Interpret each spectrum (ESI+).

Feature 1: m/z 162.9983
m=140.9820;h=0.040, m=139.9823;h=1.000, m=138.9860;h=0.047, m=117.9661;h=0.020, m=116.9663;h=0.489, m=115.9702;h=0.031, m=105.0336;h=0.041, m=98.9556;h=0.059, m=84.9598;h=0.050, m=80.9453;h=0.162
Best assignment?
Reads as inorganic or metal-containing ion. Retention 1.6 min.

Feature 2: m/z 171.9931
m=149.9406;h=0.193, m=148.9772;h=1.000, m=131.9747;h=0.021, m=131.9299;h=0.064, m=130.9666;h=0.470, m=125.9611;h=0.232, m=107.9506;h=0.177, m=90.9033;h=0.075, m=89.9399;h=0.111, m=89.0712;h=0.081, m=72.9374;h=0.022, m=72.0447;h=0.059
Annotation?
Reads as inorganic or metal-containing ion. Retention 1.6 min.

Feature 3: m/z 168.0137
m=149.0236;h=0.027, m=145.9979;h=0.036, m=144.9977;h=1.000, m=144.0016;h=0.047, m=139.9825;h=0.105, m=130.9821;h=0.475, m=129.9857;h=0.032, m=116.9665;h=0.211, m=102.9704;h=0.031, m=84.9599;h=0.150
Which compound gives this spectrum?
Reads as inorganic or metal-containing ion. Retention 2.2 min.

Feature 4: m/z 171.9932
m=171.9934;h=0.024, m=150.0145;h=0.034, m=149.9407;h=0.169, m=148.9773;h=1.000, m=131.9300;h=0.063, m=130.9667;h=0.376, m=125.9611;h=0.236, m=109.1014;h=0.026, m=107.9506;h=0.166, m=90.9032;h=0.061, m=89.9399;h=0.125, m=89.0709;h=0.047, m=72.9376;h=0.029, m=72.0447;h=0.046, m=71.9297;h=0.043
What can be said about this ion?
Reads as inorganic or metal-containing ion. Retention 2.6 min.

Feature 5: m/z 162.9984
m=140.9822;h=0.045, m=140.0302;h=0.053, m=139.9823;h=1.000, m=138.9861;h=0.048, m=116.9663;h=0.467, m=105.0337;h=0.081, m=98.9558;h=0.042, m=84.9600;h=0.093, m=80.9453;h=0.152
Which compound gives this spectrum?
Reads as inorganic or metal-containing ion. Retention 2.7 min.

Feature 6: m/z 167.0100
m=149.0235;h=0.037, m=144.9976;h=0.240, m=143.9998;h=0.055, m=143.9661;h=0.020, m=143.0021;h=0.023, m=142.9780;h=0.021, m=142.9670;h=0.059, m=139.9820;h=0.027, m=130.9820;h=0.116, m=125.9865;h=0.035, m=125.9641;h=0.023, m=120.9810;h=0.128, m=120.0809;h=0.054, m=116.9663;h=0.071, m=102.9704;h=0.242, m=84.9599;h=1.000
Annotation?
Reads as inorganic or metal-containing ion. Retention 3.1 min.

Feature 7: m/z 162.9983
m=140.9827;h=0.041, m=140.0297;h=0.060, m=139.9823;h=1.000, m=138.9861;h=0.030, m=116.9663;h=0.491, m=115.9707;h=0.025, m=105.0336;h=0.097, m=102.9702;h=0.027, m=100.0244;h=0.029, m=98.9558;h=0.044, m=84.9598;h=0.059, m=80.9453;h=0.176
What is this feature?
Reads as inorganic or metal-containing ion. Retention 3.3 min.

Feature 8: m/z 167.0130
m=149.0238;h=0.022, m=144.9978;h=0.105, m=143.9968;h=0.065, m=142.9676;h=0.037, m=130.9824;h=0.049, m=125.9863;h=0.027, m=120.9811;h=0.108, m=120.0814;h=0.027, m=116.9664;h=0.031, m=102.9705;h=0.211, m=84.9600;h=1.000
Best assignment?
Reads as inorganic or metal-containing ion. Retention 3.6 min.

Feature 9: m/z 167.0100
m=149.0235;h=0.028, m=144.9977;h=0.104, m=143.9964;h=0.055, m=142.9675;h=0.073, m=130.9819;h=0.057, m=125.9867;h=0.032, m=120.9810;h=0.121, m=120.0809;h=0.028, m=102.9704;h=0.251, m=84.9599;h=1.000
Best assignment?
Reads as inorganic or metal-containing ion. Retention 4.1 min.

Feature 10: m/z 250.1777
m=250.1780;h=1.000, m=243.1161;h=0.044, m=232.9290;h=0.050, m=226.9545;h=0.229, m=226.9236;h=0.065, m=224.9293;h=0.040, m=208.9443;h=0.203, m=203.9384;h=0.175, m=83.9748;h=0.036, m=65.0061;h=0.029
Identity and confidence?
Reads as inorganic or metal-containing ion. Retention 4.7 min.

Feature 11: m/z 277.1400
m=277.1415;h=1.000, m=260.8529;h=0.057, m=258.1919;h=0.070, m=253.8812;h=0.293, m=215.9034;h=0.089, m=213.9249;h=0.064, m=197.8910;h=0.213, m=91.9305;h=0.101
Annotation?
Best ion formula, uncertain: C14H22NaO4+. This scan alone may not settle the call. Retention 4.8 min.

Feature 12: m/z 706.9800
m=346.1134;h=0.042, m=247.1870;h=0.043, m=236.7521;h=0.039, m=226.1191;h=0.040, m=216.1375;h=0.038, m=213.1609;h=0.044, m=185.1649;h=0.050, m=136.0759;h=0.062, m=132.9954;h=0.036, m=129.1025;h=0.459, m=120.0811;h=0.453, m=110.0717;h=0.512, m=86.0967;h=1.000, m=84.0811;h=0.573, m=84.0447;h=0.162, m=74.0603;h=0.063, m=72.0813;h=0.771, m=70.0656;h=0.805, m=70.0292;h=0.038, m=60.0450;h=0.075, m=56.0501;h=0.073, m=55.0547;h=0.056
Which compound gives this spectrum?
No confident match or formula. Retention 4.8 min.

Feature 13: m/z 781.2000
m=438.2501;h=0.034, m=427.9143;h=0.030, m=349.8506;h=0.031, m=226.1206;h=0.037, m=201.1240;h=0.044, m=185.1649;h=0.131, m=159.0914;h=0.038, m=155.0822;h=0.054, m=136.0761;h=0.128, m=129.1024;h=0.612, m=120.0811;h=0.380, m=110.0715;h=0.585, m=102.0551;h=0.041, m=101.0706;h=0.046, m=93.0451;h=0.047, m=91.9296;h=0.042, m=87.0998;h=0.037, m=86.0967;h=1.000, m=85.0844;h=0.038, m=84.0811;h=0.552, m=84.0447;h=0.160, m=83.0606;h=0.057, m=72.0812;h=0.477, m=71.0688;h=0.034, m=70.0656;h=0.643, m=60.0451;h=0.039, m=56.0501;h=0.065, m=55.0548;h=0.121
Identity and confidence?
No annotation. Retention 4.8 min.

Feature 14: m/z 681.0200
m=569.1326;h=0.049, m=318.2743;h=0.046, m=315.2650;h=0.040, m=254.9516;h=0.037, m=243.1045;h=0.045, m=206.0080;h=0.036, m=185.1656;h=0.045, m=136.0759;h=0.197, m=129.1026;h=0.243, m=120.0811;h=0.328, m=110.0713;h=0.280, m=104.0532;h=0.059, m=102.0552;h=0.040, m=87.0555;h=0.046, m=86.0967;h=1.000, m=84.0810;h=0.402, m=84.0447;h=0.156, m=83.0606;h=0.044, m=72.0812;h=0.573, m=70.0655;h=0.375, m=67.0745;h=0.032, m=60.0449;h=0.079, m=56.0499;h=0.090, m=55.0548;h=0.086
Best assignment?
Unassigned. Retention 4.9 min.

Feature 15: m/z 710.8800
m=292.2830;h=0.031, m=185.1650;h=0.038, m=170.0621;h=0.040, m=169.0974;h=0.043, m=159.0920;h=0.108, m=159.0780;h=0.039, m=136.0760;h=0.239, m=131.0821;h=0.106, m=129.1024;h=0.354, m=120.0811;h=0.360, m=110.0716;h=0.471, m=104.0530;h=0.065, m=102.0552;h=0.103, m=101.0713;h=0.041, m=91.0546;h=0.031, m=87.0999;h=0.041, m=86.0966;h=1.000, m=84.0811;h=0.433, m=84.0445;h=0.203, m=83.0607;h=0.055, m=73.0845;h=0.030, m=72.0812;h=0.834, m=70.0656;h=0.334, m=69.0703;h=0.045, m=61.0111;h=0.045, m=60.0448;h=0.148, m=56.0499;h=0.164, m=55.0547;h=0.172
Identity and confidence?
No annotation. Retention 5.0 min.

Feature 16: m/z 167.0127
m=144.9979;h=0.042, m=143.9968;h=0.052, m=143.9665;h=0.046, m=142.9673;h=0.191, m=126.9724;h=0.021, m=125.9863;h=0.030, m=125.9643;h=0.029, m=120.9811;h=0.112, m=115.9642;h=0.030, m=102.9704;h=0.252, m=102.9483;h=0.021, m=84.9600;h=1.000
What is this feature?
Reads as inorganic or metal-containing ion. Retention 5.2 min.

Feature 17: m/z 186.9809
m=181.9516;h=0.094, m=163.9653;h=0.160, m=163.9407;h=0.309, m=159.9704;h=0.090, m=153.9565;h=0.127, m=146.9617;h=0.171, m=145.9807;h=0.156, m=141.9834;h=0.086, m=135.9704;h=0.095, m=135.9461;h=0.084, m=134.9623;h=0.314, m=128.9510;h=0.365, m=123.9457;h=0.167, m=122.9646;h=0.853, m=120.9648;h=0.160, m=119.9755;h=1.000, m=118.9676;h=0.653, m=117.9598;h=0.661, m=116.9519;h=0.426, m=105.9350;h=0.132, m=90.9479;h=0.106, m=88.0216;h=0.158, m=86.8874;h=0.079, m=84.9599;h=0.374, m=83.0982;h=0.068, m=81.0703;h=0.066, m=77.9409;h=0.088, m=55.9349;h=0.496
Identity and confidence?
Reads as inorganic or metal-containing ion. Retention 6.8 min.

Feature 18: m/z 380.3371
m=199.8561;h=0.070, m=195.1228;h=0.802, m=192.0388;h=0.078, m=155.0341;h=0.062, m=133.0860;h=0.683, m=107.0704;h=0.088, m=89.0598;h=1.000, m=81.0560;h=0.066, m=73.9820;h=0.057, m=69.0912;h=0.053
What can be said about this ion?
Tentatively 3,6,9,12-Tetraoxatetracosan-1-ol, CCCCCCCCCCCCOCCOCCOCCOCCO or a related isomer (C20H42O5, [M+NH4]+). Retention 7.0 min.
Candidates for C20H42O5 [M+NH4]+, with the chance of each: 3,6,9,12-Tetraoxatetracosan-1-ol, CCCCCCCCCCCCOCCOCCOCCOCCO 68%; 2-[2-[2-(2-dodecan-2-yloxyethoxy)ethoxy]ethoxy]ethanol, CCCCCCCCCCC(C)OCCOCCOCCOCCO 9%; 2-[2-[2-(2-dodecan-3-yloxyethoxy)ethoxy]ethoxy]ethanol, CCCCCCCCCC(CC)OCCOCCOCCOCCO 6%; not listed 17%
Fragment ions: 107.0704 = C4H11O3+; 195.1228 = C8H19O5+ loss of C12H27N

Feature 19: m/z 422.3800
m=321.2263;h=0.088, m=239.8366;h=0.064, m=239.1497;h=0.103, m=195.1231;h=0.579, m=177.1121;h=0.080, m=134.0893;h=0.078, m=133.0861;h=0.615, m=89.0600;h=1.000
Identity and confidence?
Unassigned. Retention 7.4 min.

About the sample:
Instrument: Q Exactive
Method: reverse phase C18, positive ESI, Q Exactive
Run type: blank
Title: ABX 3D Mouse Plates 1-16
